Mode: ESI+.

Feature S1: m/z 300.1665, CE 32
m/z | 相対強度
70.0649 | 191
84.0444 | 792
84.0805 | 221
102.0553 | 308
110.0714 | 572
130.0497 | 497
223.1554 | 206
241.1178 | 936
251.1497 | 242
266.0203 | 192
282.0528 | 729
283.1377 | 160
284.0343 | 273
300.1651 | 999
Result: By mass alone: 110.0714 C5H8N3+, 84.0805 C5H10N+, 84.0444 C4H6NO+, 70.0649 C4H8N+. The spectrum may be mixed. Observed at 2.7 min.

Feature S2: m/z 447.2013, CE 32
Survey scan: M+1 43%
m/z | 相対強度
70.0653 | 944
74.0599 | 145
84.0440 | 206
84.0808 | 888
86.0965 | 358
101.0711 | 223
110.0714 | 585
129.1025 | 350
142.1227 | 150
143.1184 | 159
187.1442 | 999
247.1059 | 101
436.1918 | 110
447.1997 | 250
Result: By mass alone: 143.1184 C7H15N2O+, 142.1227 C8H16NO+, 129.1025 C6H13N2O+, 110.0714 C5H8N3+, 101.0711 C4H9N2O+, 86.0965 C5H12N+, 84.0808 C5H10N+, 84.0440 C4H6NO+, 74.0599 C3H8NO+, 70.0653 C4H8N+. Observed at 3.2 min.

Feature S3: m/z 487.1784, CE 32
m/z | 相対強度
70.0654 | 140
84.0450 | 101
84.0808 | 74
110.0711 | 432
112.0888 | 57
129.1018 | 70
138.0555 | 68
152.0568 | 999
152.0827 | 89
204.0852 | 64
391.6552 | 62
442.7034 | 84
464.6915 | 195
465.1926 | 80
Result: By mass alone: 138.0555 C7H8NO2+, 110.0711 C5H8N3+, 84.0808 C5H10N+, 84.0450 C4H6NO+, 70.0654 C4H8N+. Observed at 3.2 min.

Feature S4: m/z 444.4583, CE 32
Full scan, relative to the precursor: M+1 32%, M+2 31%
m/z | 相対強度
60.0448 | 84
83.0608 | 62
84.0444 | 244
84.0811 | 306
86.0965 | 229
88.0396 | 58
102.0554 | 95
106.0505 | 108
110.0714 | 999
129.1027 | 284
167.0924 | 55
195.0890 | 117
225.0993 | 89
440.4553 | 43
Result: By mass alone: 129.1027 C6H13N2O+, 110.0714 C5H8N3+, 106.0505 C3H8NO3+, 102.0554 C4H8NO2+, 88.0396 C3H6NO2+, 86.0965 C5H12N+, 84.0811 C5H10N+, 84.0444 C4H6NO+, 83.0608 C4H7N2+, 60.0448 C2H6NO+. Observed at 2.8 min.

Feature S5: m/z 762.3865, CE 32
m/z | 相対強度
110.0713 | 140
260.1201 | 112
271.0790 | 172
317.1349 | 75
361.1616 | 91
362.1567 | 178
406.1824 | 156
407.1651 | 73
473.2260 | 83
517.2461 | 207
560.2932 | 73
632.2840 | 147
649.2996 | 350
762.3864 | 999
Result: C31H53N11NaO10+; most likely C31H53N11O10 as [M+Na]+. No structure assigned. Class: Polypeptides. This ion alone may not settle the call. The spectrum may be mixed. Observed at 2.6 min.
Peak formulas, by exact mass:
110.0713 = C5H8N3+
762.3864 = precursor

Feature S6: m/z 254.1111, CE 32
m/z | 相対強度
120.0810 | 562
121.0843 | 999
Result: Formula candidates: C9H17N3NaO4+, score 0.32. The spectrum may be mixed. Observed at 3.0 min.

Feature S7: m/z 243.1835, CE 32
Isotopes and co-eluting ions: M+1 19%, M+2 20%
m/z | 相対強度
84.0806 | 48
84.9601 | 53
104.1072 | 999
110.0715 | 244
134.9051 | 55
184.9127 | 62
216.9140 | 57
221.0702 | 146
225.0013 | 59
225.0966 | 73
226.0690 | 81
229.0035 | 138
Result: By mass alone: 110.0715 C5H8N3+, 104.1072 C5H14NO+. Observed at 2.3 min.

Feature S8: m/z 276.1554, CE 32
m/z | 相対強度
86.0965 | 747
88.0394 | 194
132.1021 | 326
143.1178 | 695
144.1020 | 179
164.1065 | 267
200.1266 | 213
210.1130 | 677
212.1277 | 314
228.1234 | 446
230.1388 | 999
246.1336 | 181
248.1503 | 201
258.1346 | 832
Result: Tentative composition C11H22N3O5+. The call may need more than this one scan. The spectrum may be mixed. Observed at 2.9 min.

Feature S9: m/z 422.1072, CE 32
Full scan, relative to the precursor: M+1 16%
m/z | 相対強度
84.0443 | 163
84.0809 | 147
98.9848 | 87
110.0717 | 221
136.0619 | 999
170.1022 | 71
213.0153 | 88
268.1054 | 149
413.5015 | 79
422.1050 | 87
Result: By mass alone: 136.0619 C5H6N5+, 110.0717 C5H8N3+, 84.0809 C5H10N+, 84.0443 C4H6NO+. Formula candidates: C18H17N5NaO6+, score 0.17. Observed at 2.6 min.

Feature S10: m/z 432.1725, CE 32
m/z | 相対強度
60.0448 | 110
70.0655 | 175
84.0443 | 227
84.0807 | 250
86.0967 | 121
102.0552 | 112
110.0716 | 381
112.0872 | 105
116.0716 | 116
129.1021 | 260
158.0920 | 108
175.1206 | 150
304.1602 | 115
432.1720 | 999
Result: C16H26N5O9+; most likely C16H25N5O9 as [M+H]+. No structure assigned. A better scan would help confirm this. The spectrum may be mixed. Observed at 3.1 min.
Peak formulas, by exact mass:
60.0448 = C2H6NO+
70.0655 = C4H8N+
84.0443 = C4H6NO+
84.0807 = C5H10N+
86.0967 = C5H12N+
102.0552 = C4H8NO2+
110.0716 = C5H8N3+
112.0872 = C5H10N3+
116.0716 = C5H10NO2+
129.1021 = C6H13N2O+
158.0920 = C6H12N3O2+
432.1720 = precursor

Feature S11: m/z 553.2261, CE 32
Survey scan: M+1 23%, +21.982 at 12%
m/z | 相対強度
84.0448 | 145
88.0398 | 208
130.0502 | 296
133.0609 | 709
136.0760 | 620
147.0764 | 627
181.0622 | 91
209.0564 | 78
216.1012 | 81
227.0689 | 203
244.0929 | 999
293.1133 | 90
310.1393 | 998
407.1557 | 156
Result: By mass alone: 147.0764 C5H11N2O3+, 136.0760 C8H10NO+, 130.0502 C5H8NO3+, 88.0398 C3H6NO2+, 84.0448 C4H6NO+. Formula candidates: C21H38N4O11P+, score 0.11. Observed at 3.1 min.

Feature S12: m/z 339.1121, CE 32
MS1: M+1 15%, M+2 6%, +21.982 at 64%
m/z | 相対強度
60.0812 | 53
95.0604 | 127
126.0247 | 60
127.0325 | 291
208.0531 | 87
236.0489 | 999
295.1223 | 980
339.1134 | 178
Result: Tentative composition C14H19N4O4S+. Observed at 2.3 min.
Peak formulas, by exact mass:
60.0812 = C3H10N+
95.0604 = C5H7N2+
127.0325 = C5H7N2S+
208.0531 = C9H10N3OS+
236.0489 = C10H10N3O2S+
295.1223 = C13H19N4O2S+ (loss of CO2)
339.1134 = precursor

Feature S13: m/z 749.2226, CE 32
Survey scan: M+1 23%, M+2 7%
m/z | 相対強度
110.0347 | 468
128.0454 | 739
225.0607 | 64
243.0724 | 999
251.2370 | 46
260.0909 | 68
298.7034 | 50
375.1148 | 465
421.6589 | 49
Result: Tentatively Nc1c(C(=O)NC(CC(=O)O)C(=O)O)ncn1C1OC(CO)C(O)C1O (C13H18N4O9, [2M+H]+). Class: Purine nucleosides. This ion alone may not settle the call. Observed at 3.0 min.
Peak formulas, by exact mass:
110.0347 = C4H4N3O+
128.0454 = C4H6N3O2+
225.0607 = C7H13O8+
243.0724 = C8H11N4O5+
251.2370 = C17H31O+

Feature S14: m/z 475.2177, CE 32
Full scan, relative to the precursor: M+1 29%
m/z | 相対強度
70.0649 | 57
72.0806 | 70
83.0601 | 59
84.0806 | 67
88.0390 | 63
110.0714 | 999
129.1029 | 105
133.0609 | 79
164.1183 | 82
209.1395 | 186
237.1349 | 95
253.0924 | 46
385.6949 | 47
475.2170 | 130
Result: By mass alone: 164.1183 C9H14N3+, 129.1029 C6H13N2O+, 110.0714 C5H8N3+, 88.0390 C3H6NO2+, 84.0806 C5H10N+, 83.0601 C4H7N2+, 72.0806 C4H10N+, 70.0649 C4H8N+. Observed at 2.4 min.

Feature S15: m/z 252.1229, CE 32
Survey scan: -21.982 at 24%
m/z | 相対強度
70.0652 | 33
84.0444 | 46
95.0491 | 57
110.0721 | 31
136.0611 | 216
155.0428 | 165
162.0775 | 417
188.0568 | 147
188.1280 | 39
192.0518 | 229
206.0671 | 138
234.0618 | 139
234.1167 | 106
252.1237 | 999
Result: By mass alone: 162.0775 C7H8N5+, 95.0491 C6H7O+, 84.0444 C4H6NO+, 70.0652 C4H8N+. Observed at 2.4 min.

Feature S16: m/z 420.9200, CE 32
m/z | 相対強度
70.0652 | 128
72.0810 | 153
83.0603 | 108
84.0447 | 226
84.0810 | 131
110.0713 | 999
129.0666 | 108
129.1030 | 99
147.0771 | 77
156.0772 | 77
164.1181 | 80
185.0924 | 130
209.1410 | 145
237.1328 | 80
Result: By mass alone: 164.1181 C9H14N3+, 156.0772 C6H10N3O2+, 110.0713 C5H8N3+, 84.0810 C5H10N+, 84.0447 C4H6NO+, 83.0603 C4H7N2+, 72.0810 C4H10N+, 70.0652 C4H8N+. The spectrum may be mixed. Observed at 2.4 min.

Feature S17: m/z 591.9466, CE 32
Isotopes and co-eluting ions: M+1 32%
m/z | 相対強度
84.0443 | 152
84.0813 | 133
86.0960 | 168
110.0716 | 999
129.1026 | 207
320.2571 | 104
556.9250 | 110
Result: By mass alone: 129.1026 C6H13N2O+, 110.0716 C5H8N3+, 86.0960 C5H12N+, 84.0813 C5H10N+, 84.0443 C4H6NO+. Observed at 2.4 min.

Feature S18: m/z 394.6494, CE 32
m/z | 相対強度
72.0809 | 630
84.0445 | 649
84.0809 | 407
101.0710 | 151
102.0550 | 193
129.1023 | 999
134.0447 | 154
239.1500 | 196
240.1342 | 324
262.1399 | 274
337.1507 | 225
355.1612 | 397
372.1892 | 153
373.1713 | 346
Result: By mass alone: 129.1023 C6H13N2O+, 102.0550 C4H8NO2+, 101.0710 C4H9N2O+, 84.0809 C5H10N+, 84.0445 C4H6NO+, 72.0809 C4H10N+. The spectrum may be mixed. Observed at 2.4 min.

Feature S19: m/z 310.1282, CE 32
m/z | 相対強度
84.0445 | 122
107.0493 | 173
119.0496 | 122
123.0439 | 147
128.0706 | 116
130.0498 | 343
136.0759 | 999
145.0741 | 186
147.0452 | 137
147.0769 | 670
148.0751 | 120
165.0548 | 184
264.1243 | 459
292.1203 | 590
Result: By mass alone: 147.0769 C5H11N2O3+, 136.0759 C8H10NO+, 130.0498 C5H8NO3+, 128.0706 C6H10NO2+, 123.0439 C7H7O2+, 107.0493 C7H7O+, 84.0445 C4H6NO+. The spectrum may be mixed. Observed at 3.1 min.

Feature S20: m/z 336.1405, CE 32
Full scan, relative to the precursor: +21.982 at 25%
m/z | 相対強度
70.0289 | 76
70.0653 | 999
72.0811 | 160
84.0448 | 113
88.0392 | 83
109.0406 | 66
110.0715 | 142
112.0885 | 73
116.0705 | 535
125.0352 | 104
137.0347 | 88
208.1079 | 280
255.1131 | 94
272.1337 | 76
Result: By mass alone: 125.0352 C5H5N2O2+, 116.0705 C5H10NO2+, 110.0715 C5H8N3+, 88.0392 C3H6NO2+, 84.0448 C4H6NO+, 72.0811 C4H10N+, 70.0653 C4H8N+, 70.0289 C3H4NO+. Formula candidates: C12H22N3O8+, score 0.41. Observed at 2.4 min.

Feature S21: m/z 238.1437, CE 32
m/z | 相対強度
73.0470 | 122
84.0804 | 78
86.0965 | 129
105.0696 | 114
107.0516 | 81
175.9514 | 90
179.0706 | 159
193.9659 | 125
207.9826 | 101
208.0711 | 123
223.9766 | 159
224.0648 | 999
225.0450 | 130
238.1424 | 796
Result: By mass alone: 105.0696 C8H9+, 86.0965 C5H12N+, 84.0804 C5H10N+. The spectrum may be mixed. Observed at 3.2 min.

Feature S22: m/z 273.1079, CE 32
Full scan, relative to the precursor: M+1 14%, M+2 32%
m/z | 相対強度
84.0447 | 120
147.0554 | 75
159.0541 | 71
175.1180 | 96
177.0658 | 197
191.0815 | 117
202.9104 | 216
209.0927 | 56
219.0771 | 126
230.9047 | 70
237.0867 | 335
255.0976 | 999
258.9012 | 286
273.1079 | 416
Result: Tentative composition C11H17N2O6+. Observed at 3.3 min.
Peak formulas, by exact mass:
84.0447 = C4H6NO+
147.0554 = C8H7N2O+
177.0658 = C9H9N2O2+ (loss of C2H8O4)
191.0815 = C10H11N2O2+ (loss of CH6O4)
209.0927 = C10H13N2O3+ (loss of CH2O2 + H2O)
219.0771 = C11H11N2O3+ (loss of 3 H2O)
237.0867 = C11H13N2O4+ (loss of 2 H2O)
255.0976 = C11H15N2O5+ (loss of H2O)
273.1079 = precursor

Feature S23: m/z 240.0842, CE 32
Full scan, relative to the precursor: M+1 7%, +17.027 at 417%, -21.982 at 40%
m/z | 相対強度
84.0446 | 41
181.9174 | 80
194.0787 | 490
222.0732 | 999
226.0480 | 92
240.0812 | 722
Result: Neutral losses: H2O to 222.0732, CH2O2 to 194.0787. Formula candidates: C9H15NNaO5+, score 0.54. Top candidate: [M+Na]+ of C9H15NO5. Assuming C9H15NNaO5+: fragments: 222.0732 C9H13NNaO4+, 194.0787 C8H13NNaO3+, 84.0446 C4H6NO+. Observed at 3.1 min.

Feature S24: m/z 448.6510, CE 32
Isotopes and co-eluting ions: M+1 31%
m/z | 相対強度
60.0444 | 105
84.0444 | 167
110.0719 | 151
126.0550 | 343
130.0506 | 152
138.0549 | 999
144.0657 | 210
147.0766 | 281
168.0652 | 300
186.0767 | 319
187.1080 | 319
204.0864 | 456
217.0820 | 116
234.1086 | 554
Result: By mass alone: 147.0766 C5H11N2O3+, 144.0657 C6H10NO3+, 138.0549 C7H8NO2+, 126.0550 C6H8NO2+, 84.0444 C4H6NO+, 60.0444 C2H6NO+. Observed at 2.7 min.

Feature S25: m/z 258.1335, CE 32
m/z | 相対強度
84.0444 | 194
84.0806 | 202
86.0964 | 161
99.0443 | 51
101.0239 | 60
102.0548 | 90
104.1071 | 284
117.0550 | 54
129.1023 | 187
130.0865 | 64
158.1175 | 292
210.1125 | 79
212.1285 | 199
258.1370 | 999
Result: Neutral losses: CH2O2 to 212.1285. Formula candidates: C12H20NO5+, score 0.87. Top candidate: [M+H]+ of C12H19NO5. Assuming C12H20NO5+: fragments: 212.1285 C11H18NO3+, 210.1125 C11H16NO3+, 158.1175 C8H16NO2+, 130.0865 C6H12NO2+, 117.0550 C5H9O3+, 104.1071 C5H14NO+, 102.0548 C4H8NO2+, 101.0239 C4H5O3+, 99.0443 C5H7O2+, 86.0964 C5H12N+, 84.0806 C5H10N+, 84.0444 C4H6NO+. The spectrum may be mixed. Observed at 2.4 min.

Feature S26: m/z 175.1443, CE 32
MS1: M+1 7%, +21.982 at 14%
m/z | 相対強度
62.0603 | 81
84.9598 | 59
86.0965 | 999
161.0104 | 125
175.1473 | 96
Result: Formula candidates: C8H19N2O2+, score 0.72. Top candidate: [M+H]+ of C8H18N2O2. Assuming C8H19N2O2+: fragment formulas: 86.0965 C5H12N+, 62.0603 C2H8NO+. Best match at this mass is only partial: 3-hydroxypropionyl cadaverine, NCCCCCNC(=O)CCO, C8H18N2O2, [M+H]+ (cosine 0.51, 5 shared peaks). Observed at 2.9 min.

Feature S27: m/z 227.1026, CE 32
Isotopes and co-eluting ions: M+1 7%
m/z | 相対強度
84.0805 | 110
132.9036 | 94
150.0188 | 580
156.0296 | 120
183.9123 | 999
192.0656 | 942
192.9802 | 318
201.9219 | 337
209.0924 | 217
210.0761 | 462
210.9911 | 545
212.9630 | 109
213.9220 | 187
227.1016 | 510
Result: Tentative composition C10H15N2O4+. Observed at 2.9 min.

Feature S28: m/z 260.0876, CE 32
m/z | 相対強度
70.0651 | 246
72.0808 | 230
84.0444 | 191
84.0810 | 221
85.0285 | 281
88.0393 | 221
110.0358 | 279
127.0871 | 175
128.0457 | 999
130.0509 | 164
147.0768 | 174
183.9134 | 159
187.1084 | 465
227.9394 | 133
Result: Tentative composition C9H14N3O6+. The spectrum may be mixed. Observed at 3.0 min.
Possible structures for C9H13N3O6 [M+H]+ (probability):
0.33 Mizoribine, NC(=O)c1ncn(C2OC(CO)C(O)C2O)c1O
0.67 other
Peak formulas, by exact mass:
70.0651 = C4H8N+
72.0808 = C4H10N+
84.0444 = C4H6NO+
84.0810 = C5H10N+
85.0285 = C4H5O2+
88.0393 = C3H6NO2+
110.0358 = C4H4N3O+
127.0871 = C6H11N2O+
128.0457 = C4H6N3O2+
147.0768 = C5H11N2O3+

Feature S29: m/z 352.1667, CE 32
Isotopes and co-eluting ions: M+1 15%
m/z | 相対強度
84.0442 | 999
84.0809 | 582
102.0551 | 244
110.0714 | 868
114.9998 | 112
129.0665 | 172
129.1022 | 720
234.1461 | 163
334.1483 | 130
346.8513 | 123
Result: By mass alone: 129.1022 C6H13N2O+, 129.0665 C5H9N2O2+, 110.0714 C5H8N3+, 102.0551 C4H8NO2+, 84.0809 C5H10N+, 84.0442 C4H6NO+. Observed at 2.5 min.

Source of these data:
Sample origin: Homo sapiens
Mass spectrometer: Thermo Q Exactive HF-X Orbitrap
Material: seminal plasma
Birth outcome: Not-live birth
Clinical group: normal semen quality
Sample: chromatography: Reversed phase; Acquity UPLC HSS T3 C18 (100 x 2.1mm, 1.8um); seminal quality: NSQ
Project: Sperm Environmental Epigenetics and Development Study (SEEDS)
